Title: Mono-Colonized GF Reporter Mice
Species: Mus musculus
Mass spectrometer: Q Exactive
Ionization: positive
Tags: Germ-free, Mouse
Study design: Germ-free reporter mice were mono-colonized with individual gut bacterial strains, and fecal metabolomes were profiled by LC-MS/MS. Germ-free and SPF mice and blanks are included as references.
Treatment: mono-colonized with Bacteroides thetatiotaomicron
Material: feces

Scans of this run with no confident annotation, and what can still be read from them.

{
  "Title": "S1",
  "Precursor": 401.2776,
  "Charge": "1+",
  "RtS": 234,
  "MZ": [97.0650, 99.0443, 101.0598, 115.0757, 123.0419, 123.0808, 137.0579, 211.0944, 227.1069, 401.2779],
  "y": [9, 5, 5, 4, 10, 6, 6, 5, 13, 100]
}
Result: Tentative composition C22H38N2NaO3+. Another ion of the same compound would help confirm this. (p = 0.87).
Peak assignments: 401.2779 C22H38N2NaO3+ (precursor); 137.0579 C6H10NaO2+; 123.0808 C8H11O+; 123.0419 C5H8NaO2+; 115.0757 C6H11O2+; 101.0598 C5H9O2+; 99.0443 C5H7O2+; 97.0650 C6H9O+

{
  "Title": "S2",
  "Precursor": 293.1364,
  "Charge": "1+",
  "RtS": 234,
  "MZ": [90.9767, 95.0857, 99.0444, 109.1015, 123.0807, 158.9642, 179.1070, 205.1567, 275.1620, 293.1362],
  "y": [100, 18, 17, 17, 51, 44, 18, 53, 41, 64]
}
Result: C14H22NaO5+; most likely C14H22O5 as [M+Na]+. No structure assigned. Another ion of the same compound would help confirm this. (p = 0.89).
Peak assignments: 293.1362 C14H22NaO5+ (precursor); 205.1567 C12H22NaO+ loss of C2O4; 179.1070 C11H15O2+ loss of C3H7NaO3; 123.0807 C8H11O+ loss of C6H11NaO4; 109.1015 C8H13+ loss of C6H9NaO5; 99.0444 C5H7O2+ loss of C9H15NaO3; 95.0857 C7H11+ loss of C7H11NaO5

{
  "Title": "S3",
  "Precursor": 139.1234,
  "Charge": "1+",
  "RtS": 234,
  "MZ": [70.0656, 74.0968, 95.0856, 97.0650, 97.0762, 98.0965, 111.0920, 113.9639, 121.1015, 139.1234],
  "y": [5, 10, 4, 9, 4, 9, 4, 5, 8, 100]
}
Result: Tentative composition C8H15N2+. This scan alone may not settle the call.
